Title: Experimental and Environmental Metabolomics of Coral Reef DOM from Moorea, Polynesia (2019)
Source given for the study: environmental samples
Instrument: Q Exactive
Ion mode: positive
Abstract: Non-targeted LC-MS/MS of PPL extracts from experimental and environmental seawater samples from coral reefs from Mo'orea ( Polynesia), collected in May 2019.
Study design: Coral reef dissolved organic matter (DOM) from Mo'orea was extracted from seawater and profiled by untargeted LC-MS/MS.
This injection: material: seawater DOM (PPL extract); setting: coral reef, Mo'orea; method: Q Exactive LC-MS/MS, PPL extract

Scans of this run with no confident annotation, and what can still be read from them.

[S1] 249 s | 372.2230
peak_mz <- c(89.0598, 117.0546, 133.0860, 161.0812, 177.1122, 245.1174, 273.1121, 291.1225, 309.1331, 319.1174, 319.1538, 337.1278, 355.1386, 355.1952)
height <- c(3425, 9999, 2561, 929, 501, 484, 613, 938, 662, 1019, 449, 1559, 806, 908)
label <- c("C4H9O2+", "C5H9O3+", "C6H13O3+", "C7H13O4+", "C8H17O4+ (C7H17NO5 lost)", NA, NA, NA, NA, NA, NA, NA, NA, NA)
Call: Tentatively COC(=O)COCCOCCOCCOCCOCCOCCO or a related isomer (C15H30O9, [M+NH4]+). Likely class: Carboxylic acids and derivatives.
Possible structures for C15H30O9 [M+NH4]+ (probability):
  COC(=O)COCCOCCOCCOCCOCCOCCO, p=17%
  O=C(O)CCOCCOCCOCCOCCOCCOCCO, p=4%
  other, p=79%

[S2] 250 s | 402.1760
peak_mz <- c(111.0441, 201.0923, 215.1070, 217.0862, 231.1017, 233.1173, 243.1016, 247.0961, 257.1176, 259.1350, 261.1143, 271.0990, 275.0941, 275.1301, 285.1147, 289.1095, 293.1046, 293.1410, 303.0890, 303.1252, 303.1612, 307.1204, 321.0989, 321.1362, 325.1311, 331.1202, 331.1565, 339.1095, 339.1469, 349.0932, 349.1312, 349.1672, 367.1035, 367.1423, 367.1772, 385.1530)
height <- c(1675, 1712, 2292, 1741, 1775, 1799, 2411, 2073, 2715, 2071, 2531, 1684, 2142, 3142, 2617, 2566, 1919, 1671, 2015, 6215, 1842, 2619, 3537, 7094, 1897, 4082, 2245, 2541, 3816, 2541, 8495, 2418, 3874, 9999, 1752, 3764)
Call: Composition C18H28NO9+; not identified further. A better scan would help confirm this.

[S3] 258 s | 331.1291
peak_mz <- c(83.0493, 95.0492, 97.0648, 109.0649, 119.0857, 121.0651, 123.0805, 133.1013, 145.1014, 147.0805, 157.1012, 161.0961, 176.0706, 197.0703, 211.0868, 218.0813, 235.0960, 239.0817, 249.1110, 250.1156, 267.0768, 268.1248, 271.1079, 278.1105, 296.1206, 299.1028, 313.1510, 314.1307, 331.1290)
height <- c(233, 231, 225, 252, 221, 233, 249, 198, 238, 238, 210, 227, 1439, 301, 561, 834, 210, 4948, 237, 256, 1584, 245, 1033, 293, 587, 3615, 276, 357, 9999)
label <- c("C5H7O+", "C6H7O+", "C6H9O+", "C7H9O+", "C9H11+", "C8H9O+", "C8H11O+", "C10H13+ (C7H6N2O5 lost)", "C11H13+ (C6H6N2O5 lost)", "C10H11O+ (C7H8N2O4 lost)", "C12H13+ (C5H6N2O5 lost)", "C11H13O+ (C6H6N2O4 lost)", "C10H10NO2+ (C7H9NO3 lost)", "C12H9N2O+ (C5H10O4 lost)", "C13H11N2O+ (C4H8O4 lost)", "C12H12NO3+ (C5H7NO2 lost)", "C13H15O4+ (C4H4N2O lost)", "C14H11N2O2+ (C3H8O3 lost)", NA, NA, "C15H11N2O3+ (C2H8O2 lost)", NA, "C15H15N2O3+ (C2H4O2 lost)", NA, NA, "C16H15N2O4+ (CH4O lost)", NA, NA, "C17H19N2O5+ (precursor)")
Call: Best ion formula, uncertain: C17H19N2O5+.

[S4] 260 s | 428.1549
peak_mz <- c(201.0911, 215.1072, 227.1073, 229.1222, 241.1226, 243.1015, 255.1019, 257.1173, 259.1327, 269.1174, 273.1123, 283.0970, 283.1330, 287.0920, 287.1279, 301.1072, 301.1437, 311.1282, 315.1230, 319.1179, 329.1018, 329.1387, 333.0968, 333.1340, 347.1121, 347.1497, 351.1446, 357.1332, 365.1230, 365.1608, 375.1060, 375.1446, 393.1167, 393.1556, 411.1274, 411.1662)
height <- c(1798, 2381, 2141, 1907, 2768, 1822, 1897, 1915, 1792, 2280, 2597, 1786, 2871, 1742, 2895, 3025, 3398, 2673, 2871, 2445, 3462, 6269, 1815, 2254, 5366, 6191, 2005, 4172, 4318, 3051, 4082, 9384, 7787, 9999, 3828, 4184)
label <- c("C13H13O2+", "C14H15O2+", "C15H15O2+", "C15H17O2+ (C4H9NO8 lost)", "C16H17O2+ (C3H9NO8 lost)", "C15H15O3+ (C4H11NO7 lost)", "C16H15O3+ (C3H11NO7 lost)", "C16H17O3+ (C3H9NO7 lost)", "C16H19O3+ (C3H7NO7 lost)", "C17H17O3+ (C2H9NO7 lost)", "C16H17O4+ (C3H9NO6 lost)", "C17H15O4+ (C2H11NO6 lost)", "C18H19O3+ (CH7NO7 lost)", "C16H15O5+ (C3H11NO5 lost)", "C17H19O4+ (C2H7NO6 lost)", "C17H17O5+ (C2H9NO5 lost)", "C18H21O4+ (CH5NO6 lost)", NA, "C18H19O5+ (CH7NO5 lost)", "C17H19O6+ (C2H7NO4 lost)", "C18H17O6+ (CH9NO4 lost)", NA, "C17H17O7+ (C2H9NO3 lost)", "C18H21O6+ (CH5NO4 lost)", "C18H19O7+ (CH7NO3 lost)", NA, "C18H23O7+ (CH3NO3 lost)", NA, "C18H21O8+ (CH5NO2 lost)", NA, NA, NA, NA, NA, NA, NA)
Call: Likely formula C19H22O10 ([M+NH4]+, ion C19H26NO10+).

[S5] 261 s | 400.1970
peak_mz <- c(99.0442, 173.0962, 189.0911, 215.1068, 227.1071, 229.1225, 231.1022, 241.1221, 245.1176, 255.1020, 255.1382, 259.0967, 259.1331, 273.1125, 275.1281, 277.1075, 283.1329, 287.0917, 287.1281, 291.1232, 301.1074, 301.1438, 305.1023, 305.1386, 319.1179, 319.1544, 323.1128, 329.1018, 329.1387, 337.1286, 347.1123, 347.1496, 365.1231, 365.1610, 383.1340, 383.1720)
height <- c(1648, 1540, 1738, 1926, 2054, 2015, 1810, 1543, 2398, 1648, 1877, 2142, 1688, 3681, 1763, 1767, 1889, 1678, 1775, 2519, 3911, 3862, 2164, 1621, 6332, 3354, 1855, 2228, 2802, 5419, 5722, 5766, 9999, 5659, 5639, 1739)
label <- c("C5H7O2+", "C12H13O+", "C12H13O2+", "C14H15O2+ (C5H15NO6 lost)", NA, NA, NA, "C16H17O2+ (C3H13NO6 lost)", NA, "C16H15O3+ (C3H15NO5 lost)", "C17H19O2+ (C2H11NO6 lost)", NA, "C16H19O3+ (C3H11NO5 lost)", "C16H17O4+ (C3H13NO4 lost)", "C16H19O4+ (C3H11NO4 lost)", NA, "C18H19O3+ (CH11NO5 lost)", "C16H15O5+ (C3H15NO3 lost)", "C17H19O4+ (C2H11NO4 lost)", "C16H19O5+ (C3H11NO3 lost)", "C17H17O5+ (C2H13NO3 lost)", "C18H21O4+ (CH9NO4 lost)", "C16H17O6+ (C3H13NO2 lost)", "C17H21O5+ (C2H9NO3 lost)", "C17H19O6+ (C2H11NO2 lost)", "C18H23O5+ (CH7NO3 lost)", "C16H19O7+ (C3H11NO lost)", NA, "C19H21O5+ (H9NO3 lost)", "C17H21O7+ (C2H9NO lost)", NA, "C19H23O6+ (2 H2O + NH3 lost)", NA, NA, NA, NA)
Call: Likely formula C19H26O8 ([M+NH4]+, ion C19H30NO8+).

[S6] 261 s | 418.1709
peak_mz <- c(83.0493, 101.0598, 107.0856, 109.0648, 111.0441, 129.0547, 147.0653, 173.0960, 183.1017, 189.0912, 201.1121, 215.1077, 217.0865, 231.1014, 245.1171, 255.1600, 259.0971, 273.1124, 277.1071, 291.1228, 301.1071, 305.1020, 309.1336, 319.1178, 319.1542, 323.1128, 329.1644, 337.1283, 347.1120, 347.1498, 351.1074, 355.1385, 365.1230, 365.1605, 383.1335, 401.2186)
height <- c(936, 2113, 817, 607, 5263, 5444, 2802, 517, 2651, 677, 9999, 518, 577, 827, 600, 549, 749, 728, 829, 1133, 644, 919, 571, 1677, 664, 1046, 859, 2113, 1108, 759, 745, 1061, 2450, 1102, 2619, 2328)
label <- c("C5H7O+", "C5H9O2+", "C8H11+", "C7H9O+", "C6H7O2+", "C6H9O3+", "C6H11O4+", "C12H13O+", "C10H15O3+", "C12H13O2+", "C10H17O4+", "C14H15O2+", "C13H13O3+", NA, "C15H17O3+ (C3H11NO7 lost)", "C14H23O4+ (C4H5NO6 lost)", "C15H15O4+ (C3H13NO6 lost)", "C16H17O4+ (C2H11NO6 lost)", "C15H17O5+ (C3H11NO5 lost)", "C16H19O5+ (C2H9NO5 lost)", "C17H17O5+ (CH11NO5 lost)", "C16H17O6+ (C2H11NO4 lost)", "C16H21O6+ (C2H7NO4 lost)", "C17H19O6+ (CH9NO4 lost)", NA, "C16H19O7+ (C2H9NO3 lost)", NA, "C17H21O7+ (CH7NO3 lost)", "C18H19O7+ (H9NO3 lost)", NA, "C17H19O8+ (CH9NO2 lost)", "C17H23O8+ (CH5NO2 lost)", "C18H21O8+ (2 H2O + NH3 lost)", NA, "C18H23O9+ (H2O + NH3 lost)", NA)
Call: Likely formula C18H24O10 ([M+NH4]+, ion C18H28NO10+). A better scan would help confirm this.

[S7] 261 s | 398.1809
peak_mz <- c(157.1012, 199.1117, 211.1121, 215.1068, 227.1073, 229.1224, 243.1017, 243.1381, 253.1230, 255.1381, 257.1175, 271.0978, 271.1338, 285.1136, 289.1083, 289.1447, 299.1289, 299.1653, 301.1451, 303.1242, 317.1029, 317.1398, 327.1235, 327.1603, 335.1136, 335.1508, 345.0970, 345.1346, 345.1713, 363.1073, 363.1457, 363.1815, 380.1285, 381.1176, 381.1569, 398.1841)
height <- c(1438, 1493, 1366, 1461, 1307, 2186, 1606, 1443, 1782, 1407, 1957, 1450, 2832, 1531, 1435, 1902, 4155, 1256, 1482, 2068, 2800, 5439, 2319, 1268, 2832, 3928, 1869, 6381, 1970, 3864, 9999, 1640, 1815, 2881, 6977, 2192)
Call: Likely formula C19H24O8 ([M+NH4]+, ion C19H28NO8+).

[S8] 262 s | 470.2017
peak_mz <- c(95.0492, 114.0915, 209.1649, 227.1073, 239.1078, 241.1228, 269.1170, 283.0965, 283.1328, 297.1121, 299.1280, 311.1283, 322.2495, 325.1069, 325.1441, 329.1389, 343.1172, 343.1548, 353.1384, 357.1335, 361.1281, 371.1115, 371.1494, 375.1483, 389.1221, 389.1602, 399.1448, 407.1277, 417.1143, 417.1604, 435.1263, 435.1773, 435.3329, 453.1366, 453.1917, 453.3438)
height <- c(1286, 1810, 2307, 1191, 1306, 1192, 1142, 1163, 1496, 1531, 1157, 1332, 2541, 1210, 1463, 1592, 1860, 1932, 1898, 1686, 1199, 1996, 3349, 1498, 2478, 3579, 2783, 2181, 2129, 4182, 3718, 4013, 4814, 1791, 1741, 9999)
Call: Likely formula C22H28O10 ([M+NH4]+, ion C22H32NO10+).
